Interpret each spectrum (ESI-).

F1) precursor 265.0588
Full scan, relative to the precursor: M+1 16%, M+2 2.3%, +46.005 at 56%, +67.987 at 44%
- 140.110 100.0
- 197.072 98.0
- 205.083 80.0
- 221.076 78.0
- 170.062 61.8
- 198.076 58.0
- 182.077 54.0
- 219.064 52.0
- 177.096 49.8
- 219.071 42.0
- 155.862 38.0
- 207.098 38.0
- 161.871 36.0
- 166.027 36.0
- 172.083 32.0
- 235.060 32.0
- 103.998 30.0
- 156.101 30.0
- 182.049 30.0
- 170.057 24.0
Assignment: Ion formula C13H10N2NaO3-; adduct and structure open. This ion alone may not settle the call. Some main peaks are unassigned, so the spectrum may be mixed. Eluted at 3.8 min. Energy setting: 15.

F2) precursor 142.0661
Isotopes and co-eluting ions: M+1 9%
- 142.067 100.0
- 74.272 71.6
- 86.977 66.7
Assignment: Ion formula C10H8N-; adduct and structure open. This scan alone may not settle the call. Some main peaks are unassigned, so the spectrum may be mixed. Eluted at 3.8 min. Energy setting: 15.

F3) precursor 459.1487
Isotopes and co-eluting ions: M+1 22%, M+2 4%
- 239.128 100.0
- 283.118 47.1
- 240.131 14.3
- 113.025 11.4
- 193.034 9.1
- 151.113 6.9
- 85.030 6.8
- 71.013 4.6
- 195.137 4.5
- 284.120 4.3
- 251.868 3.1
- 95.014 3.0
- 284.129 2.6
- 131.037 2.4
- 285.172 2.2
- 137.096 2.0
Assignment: Best ion formula, uncertain: C20H27O12-. This scan alone may not settle the call. Eluted at 3.8 min. Energy setting: 15.
Peaks: 71.013 = C3H3O2-; 85.030 = C4H5O2-; 113.025 = C5H5O3-; 151.113 = C10H15O-; 193.034 = C6H9O7-; 239.128 = C13H19O4-; 283.118 = C14H19O6-

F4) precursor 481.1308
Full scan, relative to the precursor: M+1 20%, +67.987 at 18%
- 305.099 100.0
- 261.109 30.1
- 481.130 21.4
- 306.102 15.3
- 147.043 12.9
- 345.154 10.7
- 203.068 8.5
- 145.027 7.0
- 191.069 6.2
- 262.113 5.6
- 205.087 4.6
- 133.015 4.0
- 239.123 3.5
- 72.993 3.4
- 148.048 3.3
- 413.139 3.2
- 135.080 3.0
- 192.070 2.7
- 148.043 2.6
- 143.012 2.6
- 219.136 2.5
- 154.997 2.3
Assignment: Best ion formula, uncertain: C20H26NaO12-. This ion alone may not settle the call. Eluted at 3.8 min. Energy setting: 15.
Peaks: 133.015 = C4H5O5-; 145.027 = C7H6NaO2-; 147.043 = C7H8NaO2-; 191.069 = C9H12NaO3-; 203.068 = C10H12NaO3-; 205.087 = C12H13O3-; 261.109 = C13H18NaO4-; 305.099 = C14H18NaO6-; 481.130 = precursor

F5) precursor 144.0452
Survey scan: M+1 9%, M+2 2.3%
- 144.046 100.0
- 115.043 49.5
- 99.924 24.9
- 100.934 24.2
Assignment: Likely formula C9H7NO ([M-H]-, ion C9H6NO-). Eluted at 3.8 min. Energy setting: 15.
Structure candidates for C9H7NO [M-H]-, most likely first: Indole-4-carboxaldehyde, O=Cc1cccc2[nH]ccc12 0.09; 3-formylcyclohepta-2,4,6-triene-1-carbonitrile, N#CC1C=CC=CC(C=O)=C1 0.06; something else 0.85

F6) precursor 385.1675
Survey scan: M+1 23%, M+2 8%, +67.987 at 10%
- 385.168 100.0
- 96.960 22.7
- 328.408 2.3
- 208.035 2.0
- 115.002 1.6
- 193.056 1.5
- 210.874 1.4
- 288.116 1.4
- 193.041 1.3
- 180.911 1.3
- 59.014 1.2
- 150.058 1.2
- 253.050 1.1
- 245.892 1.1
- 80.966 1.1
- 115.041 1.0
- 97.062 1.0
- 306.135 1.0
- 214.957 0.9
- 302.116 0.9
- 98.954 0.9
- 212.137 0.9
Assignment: Likely formula C19H30O6S ([M-H]-, ion C19H29O6S-). Likely class: Steroids and steroid derivatives. This scan alone may not settle the call. Eluted at 3.9 min. Energy setting: 15.
Structure candidates for C19H30O6S [M-H]-, most likely first: CC12CCC(OS(=O)(=O)O)CC1=CCC1C2CCC2(C)C(O)C(O)CC12 0.09; CC12CCC3C(CCC4C(O)C(OS(=O)(=O)O)CCC43C)C1CCC2=O 0.07; 11-beta-Hydroxyandrosterone-3-sulfate, CC12CC(O)C3C(CCC4CC(OS(=O)(=O)O)CCC43C)C1CCC2=O 0.07; CC12CCC(O)CC1=CC(O)C1C2CCC2(C)C(OS(=O)(=O)O)CCC12 0.03; something else 0.74
Peaks: 59.014 = C2H3O2-; 80.966 = HO3S-; 96.960 = HO4S-; 115.041 = C5H7O3-; 385.168 = precursor

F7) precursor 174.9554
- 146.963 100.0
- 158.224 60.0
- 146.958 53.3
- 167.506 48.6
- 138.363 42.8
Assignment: Likely inorganic or metal-containing ion. This scan alone may not settle the call. The spectrum may be mixed. Eluted at 3.9 min. Energy setting: 15.

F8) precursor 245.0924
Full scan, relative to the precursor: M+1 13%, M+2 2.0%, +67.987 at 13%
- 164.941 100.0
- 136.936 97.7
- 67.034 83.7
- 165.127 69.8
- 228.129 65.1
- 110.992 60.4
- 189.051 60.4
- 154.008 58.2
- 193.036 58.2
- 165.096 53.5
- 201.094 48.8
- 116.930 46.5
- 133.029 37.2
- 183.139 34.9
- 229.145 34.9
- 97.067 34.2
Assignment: Ion formula C13H13N2O3-; adduct and structure open. This scan alone may not settle the call. Some main peaks are unassigned, so the spectrum may be mixed. Eluted at 3.9 min. Energy setting: 15.

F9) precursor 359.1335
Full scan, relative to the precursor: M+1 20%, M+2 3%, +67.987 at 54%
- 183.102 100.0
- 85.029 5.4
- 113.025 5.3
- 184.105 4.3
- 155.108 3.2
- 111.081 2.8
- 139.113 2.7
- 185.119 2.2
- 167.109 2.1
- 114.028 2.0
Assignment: Best ion formula, uncertain: C16H23O9-. This scan alone may not settle the call. Eluted at 3.9 min. Energy setting: 15.
Peaks: 85.029 = C4H5O2-; 113.025 = C5H5O3-; 183.102 = C10H15O3-

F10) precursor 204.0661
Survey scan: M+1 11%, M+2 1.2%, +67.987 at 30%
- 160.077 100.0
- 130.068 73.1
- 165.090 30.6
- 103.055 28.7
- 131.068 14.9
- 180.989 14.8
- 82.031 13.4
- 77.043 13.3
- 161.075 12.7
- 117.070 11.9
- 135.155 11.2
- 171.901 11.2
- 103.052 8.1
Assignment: Ion formula C11H10NO3-; adduct and structure open. This scan alone may not settle the call. Some main peaks are unassigned, so the spectrum may be mixed. Eluted at 4.0 min. Energy setting: 15.

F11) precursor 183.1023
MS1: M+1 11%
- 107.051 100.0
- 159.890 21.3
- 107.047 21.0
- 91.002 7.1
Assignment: Best ion formula, uncertain: C10H15O3-. Eluted at 4.0 min. Energy setting: 15.
Peaks: 107.051 = C7H7O-

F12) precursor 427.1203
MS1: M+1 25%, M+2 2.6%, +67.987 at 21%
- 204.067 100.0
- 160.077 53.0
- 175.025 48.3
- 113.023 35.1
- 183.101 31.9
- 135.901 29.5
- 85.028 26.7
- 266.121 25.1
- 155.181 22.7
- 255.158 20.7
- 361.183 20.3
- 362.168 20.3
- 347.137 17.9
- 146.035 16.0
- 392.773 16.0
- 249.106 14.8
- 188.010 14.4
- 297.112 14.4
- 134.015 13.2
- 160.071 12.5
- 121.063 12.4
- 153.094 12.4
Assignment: Best ion formula, uncertain: C17H24NaO11-. This ion alone may not settle the call. Eluted at 4.0 min. Energy setting: 15.

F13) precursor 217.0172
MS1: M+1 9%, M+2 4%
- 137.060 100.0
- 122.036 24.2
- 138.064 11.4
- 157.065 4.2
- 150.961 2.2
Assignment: Likely formula C8H10O5S ([M-H]-, ion C8H9O5S-). Likely class: Organic sulfuric acids and derivatives. This scan alone may not settle the call. Eluted at 4.0 min. Energy setting: 15.
Structure candidates for C8H10O5S [M-H]-, most likely first: (5-ethyl-2-hydroxyphenyl)oxidanesulfonic acid, CCc1ccc(O)c(OS(=O)(=O)O)c1 0.14; 2-methoxy-4-methylphenol sulfate, COc1cc(C)ccc1OS(=O)(=O)O 0.07; something else 0.79
Peaks: 137.060 = C8H9O2-

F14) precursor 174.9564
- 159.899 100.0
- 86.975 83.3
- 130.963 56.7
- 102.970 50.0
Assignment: Likely inorganic or metal-containing ion. This scan alone may not settle the call. The spectrum may be mixed. Eluted at 4.0 min. Energy setting: 15.

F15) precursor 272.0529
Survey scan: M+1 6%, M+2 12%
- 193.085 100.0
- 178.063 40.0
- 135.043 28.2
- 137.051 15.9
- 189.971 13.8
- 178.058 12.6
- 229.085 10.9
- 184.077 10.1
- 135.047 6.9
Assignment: Candidate ion formulas, none certain: C10H14N3O2S2- (76% of fragment height). The first would be C10H15N3O2S2 as [M-H]-. Eluted at 4.1 min. Energy setting: 15.

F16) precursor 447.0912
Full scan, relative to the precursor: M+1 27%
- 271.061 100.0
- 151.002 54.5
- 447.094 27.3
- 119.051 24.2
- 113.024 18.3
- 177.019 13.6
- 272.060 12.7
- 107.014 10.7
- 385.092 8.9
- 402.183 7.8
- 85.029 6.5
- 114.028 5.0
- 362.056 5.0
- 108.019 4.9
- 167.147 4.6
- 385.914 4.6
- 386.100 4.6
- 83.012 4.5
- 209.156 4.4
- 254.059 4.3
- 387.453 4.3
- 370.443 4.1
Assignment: Likely formula C21H20O11 ([M-H]-, ion C21H19O11-). Eluted at 4.1 min. Energy setting: 15.
Structure candidates for C21H20O11 [M-H]-, most likely first: O=C1CC(c2ccc(O)cc2)Oc2cc(OC3OC(C(=O)O)C(O)C(O)C3O)cc(O)c21 0.43; Naringenin 4'-O-glucuronide, O=C1CC(c2ccc(OC3OC(C(=O)O)C(O)C(O)C3O)cc2)Oc2cc(O)cc(O)c21 0.09; something else 0.48
Peaks: 85.029 = C4H5O2-; 113.024 = C5H5O3-; 119.051 = C8H7O-; 177.019 = C9H5O4-; 271.061 = C15H11O5-; 385.092 = C20H17O8-; 447.094 = precursor

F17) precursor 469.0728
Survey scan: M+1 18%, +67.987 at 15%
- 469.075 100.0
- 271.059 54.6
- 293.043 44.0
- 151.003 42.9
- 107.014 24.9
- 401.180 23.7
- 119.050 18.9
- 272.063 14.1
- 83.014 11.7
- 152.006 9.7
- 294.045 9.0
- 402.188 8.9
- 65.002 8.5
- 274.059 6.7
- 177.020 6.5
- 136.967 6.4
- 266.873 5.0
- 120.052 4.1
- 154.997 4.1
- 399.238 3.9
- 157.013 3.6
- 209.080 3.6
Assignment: Best ion formula, uncertain: C21H18NaO11-. This ion alone may not settle the call. Eluted at 4.1 min. Energy setting: 15.
Peaks: 65.002 = C4HO-; 83.014 = C4H3O2-; 119.050 = C8H7O-; 154.997 = C4H4NaO5-; 177.020 = C9H5O4-; 293.043 = C15H10NaO5-; 469.075 = precursor

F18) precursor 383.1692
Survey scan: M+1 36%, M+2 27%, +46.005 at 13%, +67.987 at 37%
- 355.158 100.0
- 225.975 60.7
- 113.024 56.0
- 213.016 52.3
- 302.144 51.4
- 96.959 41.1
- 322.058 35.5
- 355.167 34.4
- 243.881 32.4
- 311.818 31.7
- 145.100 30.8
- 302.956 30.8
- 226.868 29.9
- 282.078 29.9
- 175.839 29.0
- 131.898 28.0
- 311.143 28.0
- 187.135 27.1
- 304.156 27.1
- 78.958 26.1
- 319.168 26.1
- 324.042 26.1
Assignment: Best ion formula, uncertain: C19H27O8-. This scan alone may not settle the call. Some main peaks are unassigned, so the spectrum may be mixed. Eluted at 4.1 min. Energy setting: 15.

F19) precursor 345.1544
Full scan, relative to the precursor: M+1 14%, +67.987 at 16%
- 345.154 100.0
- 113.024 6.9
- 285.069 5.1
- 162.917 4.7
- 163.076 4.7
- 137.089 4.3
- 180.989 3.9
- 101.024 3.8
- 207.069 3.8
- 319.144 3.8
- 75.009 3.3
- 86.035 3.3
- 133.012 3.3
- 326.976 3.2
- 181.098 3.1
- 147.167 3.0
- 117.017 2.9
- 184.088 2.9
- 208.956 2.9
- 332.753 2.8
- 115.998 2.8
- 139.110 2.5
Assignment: Best ion formula, uncertain: C16H25O8-. This scan alone may not settle the call. Eluted at 4.2 min. Energy setting: 15.

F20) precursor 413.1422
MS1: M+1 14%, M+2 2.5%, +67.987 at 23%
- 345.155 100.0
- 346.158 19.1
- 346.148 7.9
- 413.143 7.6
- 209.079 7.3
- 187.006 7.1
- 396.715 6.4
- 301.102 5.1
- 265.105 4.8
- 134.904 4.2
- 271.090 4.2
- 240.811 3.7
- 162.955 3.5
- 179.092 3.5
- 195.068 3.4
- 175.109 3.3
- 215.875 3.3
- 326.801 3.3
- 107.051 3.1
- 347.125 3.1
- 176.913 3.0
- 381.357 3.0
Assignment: Best ion formula, uncertain: C17H26NaO10-. This ion alone may not settle the call. Eluted at 4.2 min. Energy setting: 15.
Peaks: 209.079 = C9H14NaO4-; 265.105 = C12H18NaO5-; 413.143 = precursor

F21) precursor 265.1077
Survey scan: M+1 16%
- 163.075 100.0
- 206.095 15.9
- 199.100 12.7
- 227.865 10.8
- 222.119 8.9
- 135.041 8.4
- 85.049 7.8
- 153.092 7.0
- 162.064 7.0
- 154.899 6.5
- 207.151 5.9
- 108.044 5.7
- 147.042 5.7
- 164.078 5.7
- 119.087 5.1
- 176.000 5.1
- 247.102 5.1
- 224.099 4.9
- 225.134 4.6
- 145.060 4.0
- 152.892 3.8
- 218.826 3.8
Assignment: Best ion formula, uncertain: C14H17O5-. Some main peaks are unassigned, so the spectrum may be mixed. Eluted at 4.2 min. Energy setting: 15.

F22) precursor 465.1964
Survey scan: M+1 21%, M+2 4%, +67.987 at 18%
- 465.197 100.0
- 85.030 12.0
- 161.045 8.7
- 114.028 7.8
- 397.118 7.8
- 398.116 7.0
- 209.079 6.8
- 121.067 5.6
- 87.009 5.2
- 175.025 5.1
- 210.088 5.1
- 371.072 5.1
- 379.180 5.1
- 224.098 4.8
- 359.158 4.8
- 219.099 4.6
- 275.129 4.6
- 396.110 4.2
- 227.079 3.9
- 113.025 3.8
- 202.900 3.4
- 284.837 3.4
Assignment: Best ion formula, uncertain: C20H33O12-. Eluted at 4.2 min. Energy setting: 15.

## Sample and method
Mass spectrometer: Waters SYNAPT G2-S
